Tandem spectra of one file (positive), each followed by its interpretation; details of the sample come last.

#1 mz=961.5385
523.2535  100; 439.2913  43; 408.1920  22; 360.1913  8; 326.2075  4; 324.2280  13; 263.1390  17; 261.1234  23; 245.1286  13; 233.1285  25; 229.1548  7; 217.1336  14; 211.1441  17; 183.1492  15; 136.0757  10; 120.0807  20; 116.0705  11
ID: Fragment formulas: 261.1234 C14H17N2O3+, 233.1285 C13H17N2O2+, 120.0807 C8H10N+. Best ion formula, uncertain: C50H73N8O11+. Confidence 0.69. Elutes at 258 s.

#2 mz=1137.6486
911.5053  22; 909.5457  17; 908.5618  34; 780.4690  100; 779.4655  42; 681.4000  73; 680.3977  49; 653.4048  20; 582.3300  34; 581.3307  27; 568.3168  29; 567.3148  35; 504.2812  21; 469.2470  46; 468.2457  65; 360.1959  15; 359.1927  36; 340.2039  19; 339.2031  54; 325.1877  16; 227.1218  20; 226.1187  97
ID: Likely formula C26H44N6O8 ([2M+H]+, ion C52H89N12O16+). This ion alone may not settle the call. Confidence 0.73. Elutes at 252 s.

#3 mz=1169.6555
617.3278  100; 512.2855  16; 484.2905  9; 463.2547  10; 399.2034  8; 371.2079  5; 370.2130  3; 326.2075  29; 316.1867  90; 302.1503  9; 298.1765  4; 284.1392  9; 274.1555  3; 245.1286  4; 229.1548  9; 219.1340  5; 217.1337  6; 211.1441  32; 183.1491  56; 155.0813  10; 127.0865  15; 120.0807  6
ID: By mass alone: 155.0813 C7H11N2O2+, 127.0865 C6H11N2O+, 120.0807 C8H10N+. Elutes at 257 s.

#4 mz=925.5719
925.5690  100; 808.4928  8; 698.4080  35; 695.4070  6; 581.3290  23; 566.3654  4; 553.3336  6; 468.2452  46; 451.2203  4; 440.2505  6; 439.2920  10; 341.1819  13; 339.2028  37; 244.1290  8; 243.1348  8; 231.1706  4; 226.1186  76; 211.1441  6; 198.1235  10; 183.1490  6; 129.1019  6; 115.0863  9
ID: Likely formula C43H76N10O12 ([M+H]+, ion C43H77N10O12+). Confidence 0.82. Elutes at 258 s.

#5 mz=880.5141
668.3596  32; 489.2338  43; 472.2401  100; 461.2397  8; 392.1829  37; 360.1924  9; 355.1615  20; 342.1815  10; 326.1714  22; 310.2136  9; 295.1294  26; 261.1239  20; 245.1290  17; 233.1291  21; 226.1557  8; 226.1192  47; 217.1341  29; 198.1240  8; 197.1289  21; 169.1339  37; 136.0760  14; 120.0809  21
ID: By mass alone: 169.1339 C9H17N2O+, 136.0760 C8H10NO+, 120.0809 C8H10N+. Elutes at 255 s.

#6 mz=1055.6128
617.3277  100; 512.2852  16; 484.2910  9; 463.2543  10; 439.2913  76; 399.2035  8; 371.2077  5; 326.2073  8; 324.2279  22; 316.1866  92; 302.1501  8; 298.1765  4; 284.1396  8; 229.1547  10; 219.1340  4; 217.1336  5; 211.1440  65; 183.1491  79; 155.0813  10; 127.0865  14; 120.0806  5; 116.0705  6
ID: By mass alone: 155.0813 C7H11N2O2+, 127.0865 C6H11N2O+, 120.0806 C8H10N+, 116.0705 C5H10NO2+. Elutes at 258 s.

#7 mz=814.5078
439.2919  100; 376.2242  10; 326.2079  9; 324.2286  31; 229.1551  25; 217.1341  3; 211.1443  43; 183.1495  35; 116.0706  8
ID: Best ion formula, uncertain: C42H68N7O9+. Confidence 0.60. Elutes at 258 s.

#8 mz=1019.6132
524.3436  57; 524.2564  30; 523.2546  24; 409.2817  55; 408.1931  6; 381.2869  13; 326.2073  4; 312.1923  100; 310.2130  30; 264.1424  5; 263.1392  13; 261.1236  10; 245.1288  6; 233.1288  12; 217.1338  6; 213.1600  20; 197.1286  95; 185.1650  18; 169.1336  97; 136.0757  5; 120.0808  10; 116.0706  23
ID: By mass alone: 169.1336 C9H17N2O+, 136.0757 C8H10NO+, 120.0808 C8H10N+, 116.0706 C5H10NO2+. Elutes at 254 s.

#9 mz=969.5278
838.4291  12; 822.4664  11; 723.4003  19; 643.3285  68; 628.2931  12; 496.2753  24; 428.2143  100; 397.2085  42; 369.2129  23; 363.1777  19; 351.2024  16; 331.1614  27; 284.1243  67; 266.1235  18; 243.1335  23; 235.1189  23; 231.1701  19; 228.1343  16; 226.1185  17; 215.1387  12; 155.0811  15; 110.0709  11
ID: Tentatively CCC(C)C(NC(=O)C(CCC(=O)O)NC(=O)CNC(=O)C1CCCN1C(=O)C(NC(=O)C(CC(N)=O)NC(=O)C(N)CC(C)C)C(C)C)C(=O)NC(C(=O)NC(CCC(=O)O)C(=O)O)C(C)C or a related isomer (C43H72N10O15, [M+H]+). Confidence 0.52. Elutes at 252 s.

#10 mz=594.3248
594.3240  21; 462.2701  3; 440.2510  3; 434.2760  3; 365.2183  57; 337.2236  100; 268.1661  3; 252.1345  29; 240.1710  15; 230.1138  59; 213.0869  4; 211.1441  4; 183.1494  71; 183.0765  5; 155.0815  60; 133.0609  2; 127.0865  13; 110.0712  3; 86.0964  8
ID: Peaks explained: 337.2236 C17H29N4O3+, 252.1345 C12H18N3O3+, 240.1710 C12H22N3O2+, 230.1138 C9H16N3O4+, 183.1494 C10H19N2O+, 155.0815 C7H11N2O2+. Tentatively CCC(C)C(NC(=O)C1CCCN1C(=O)CNC(=O)C1CCCN1)C(=O)N1CCCC1C(=O)NC(CC(N)=O)C(=O)O or a related isomer (C27H43N7O8, [M+H]+). Confidence 0.52. Elutes at 256 s.
Candidates for C27H43N7O8 [M+H]+, with the chance of each: 40% CCC(C)C(NC(=O)C1CCCN1C(=O)CNC(=O)C1CCCN1)C(=O)N1CCCC1C(=O)NC(CC(N)=O)C(=O)O; 4% CC(C)CC(NC(=O)C1CCCN1C(=O)CNC(=O)C1CCCN1)C(=O)N1CCCC1C(=O)NC(CC(N)=O)C(=O)O (in silico); 56% not listed

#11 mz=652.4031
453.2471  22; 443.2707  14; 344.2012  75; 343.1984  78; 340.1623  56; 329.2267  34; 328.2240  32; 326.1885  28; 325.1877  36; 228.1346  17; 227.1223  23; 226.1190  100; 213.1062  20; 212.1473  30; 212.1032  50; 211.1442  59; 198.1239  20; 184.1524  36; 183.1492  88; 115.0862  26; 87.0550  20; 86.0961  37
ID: Likely formula C31H53N7O8 ([M+H]+, ion C31H54N7O8+). Confidence 0.85. Elutes at 253 s.

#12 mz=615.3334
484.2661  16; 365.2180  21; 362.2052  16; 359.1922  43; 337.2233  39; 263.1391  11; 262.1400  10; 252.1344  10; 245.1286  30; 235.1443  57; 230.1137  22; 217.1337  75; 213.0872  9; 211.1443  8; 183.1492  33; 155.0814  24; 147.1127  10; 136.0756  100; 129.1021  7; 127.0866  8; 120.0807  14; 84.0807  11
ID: By mass alone: 155.0814 C7H11N2O2+, 147.1127 C6H15N2O2+, 136.0756 C8H10NO+, 120.0807 C8H10N+, 84.0807 C5H10N+. Elutes at 260 s.

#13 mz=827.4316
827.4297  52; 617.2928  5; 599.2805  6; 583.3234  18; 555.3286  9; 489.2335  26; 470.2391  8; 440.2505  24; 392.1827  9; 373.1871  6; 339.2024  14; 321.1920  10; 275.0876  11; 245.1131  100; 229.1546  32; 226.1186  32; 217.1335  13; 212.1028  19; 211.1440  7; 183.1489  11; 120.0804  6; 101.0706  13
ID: By mass alone: 120.0804 C8H10N+, 101.0706 C4H9N2O+. Elutes at 256 s.

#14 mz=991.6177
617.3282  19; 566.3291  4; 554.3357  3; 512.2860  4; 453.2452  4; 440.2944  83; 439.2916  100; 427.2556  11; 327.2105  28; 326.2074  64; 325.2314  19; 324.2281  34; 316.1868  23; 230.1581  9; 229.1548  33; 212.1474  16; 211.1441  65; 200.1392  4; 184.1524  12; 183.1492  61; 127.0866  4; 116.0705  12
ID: Likely formula C24H41N5O6 ([2M+H]+, ion C48H83N10O12+). This ion alone may not settle the call. Confidence 0.84. Elutes at 258 s.

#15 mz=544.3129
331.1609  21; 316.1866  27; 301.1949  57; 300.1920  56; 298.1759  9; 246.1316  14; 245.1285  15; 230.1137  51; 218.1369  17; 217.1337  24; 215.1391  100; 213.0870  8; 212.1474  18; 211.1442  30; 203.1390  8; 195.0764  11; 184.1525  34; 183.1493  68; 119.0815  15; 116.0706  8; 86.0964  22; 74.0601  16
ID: Best ion formula, uncertain: C28H42N5O6+. Confidence 0.59. Elutes at 261 s.

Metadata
Organism: Escherichia coli
Instrument: Orbitrap ID-X
Preparation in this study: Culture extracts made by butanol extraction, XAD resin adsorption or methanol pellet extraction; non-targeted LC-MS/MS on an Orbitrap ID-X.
Medium: LB
Extract: XAD resin
Method: Orbitrap ID-X LC-MS/MS
Dataset: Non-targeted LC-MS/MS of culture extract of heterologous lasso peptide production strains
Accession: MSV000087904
